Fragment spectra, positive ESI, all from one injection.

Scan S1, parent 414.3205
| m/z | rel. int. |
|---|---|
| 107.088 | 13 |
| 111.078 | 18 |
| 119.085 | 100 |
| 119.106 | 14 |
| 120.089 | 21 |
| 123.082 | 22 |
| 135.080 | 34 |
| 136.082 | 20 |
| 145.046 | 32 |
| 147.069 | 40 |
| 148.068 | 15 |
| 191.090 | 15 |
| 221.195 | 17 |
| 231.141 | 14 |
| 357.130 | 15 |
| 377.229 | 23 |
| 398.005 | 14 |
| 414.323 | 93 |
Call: Best ion formula, uncertain: C23H44NO5+. The call may need more than this one scan. Elutes at 319 s.

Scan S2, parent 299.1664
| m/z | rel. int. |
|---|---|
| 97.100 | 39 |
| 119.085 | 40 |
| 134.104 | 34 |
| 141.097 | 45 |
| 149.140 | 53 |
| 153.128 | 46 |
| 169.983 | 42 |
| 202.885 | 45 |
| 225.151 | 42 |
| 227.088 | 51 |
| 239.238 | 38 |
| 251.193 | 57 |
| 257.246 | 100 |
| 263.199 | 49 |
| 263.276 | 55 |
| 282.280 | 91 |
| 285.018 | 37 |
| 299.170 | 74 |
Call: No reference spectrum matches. No confident formula. Low-mass fragments fit 149.140 C5H17N4O+, 97.100 C7H13+. Elutes at 335 s.

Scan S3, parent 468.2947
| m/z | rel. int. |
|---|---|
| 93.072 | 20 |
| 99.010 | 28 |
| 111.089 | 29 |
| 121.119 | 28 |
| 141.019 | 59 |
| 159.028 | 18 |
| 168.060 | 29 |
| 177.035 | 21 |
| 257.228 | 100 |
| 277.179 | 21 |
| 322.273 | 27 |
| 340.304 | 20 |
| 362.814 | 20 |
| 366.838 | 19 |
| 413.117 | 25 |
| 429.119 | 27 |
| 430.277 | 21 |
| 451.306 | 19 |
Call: Best ion formula, uncertain: C25H42NO7+. Elutes at 339 s.

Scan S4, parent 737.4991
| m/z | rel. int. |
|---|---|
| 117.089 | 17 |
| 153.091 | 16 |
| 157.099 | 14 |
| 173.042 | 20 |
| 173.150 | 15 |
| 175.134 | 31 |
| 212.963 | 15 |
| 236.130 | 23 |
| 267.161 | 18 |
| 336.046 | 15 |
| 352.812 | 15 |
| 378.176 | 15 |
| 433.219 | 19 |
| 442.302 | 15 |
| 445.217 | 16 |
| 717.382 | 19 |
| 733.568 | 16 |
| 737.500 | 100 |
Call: Best ion formula, uncertain: C36H74NaO13+. This ion alone may not settle the call. Much of the strong signal is not assigned to this ion. Elutes at 344 s.

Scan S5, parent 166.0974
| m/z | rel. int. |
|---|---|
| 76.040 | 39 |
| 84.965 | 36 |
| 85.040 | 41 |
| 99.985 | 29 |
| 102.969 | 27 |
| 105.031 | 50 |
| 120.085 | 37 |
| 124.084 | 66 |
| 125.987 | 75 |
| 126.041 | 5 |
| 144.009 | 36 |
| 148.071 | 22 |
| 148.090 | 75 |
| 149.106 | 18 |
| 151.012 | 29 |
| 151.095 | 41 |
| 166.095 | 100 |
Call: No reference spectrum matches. No confident formula. Low-mass fragments fit 85.040 C3H5N2O+. Elutes at 346 s.

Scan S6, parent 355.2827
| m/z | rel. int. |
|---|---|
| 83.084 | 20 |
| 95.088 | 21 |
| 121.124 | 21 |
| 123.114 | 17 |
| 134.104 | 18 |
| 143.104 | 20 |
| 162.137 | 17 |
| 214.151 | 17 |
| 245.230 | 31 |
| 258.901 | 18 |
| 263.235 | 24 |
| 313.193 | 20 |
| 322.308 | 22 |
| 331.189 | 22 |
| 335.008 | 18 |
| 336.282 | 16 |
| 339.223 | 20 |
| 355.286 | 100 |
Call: Best ion formula, uncertain: C21H39O4+. A better scan would help confirm this. Much of the strong signal is not assigned to this ion. Elutes at 349 s.

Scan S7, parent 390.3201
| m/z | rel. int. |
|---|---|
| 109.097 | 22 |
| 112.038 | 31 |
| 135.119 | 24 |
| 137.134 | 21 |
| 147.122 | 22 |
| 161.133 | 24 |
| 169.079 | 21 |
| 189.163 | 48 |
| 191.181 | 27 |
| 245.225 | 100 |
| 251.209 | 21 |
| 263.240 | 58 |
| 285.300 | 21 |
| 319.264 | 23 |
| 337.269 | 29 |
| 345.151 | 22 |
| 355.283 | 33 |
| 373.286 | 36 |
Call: Best ion formula, uncertain: C21H44NO5+. Elutes at 353 s.

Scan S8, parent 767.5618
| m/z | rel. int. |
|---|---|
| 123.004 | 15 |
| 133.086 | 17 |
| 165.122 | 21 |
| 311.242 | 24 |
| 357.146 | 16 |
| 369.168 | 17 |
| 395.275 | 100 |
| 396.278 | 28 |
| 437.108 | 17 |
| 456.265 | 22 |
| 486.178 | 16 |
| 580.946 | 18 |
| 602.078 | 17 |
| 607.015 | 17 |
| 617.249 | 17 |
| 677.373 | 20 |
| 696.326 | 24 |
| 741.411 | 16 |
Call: Best ion formula, uncertain: C42H80NaO10+. This ion alone may not settle the call. Much of the strong signal is not assigned to this ion. Elutes at 355 s.

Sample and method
Organism or sample type: Homo sapiens
Acquired on: maXis
Run details: time: week 4; treatment: common beauty products applied; material: skin swab, Armpit; clinical group: healthy; method: C18 positive ESI, maXis Q-TOF
Study: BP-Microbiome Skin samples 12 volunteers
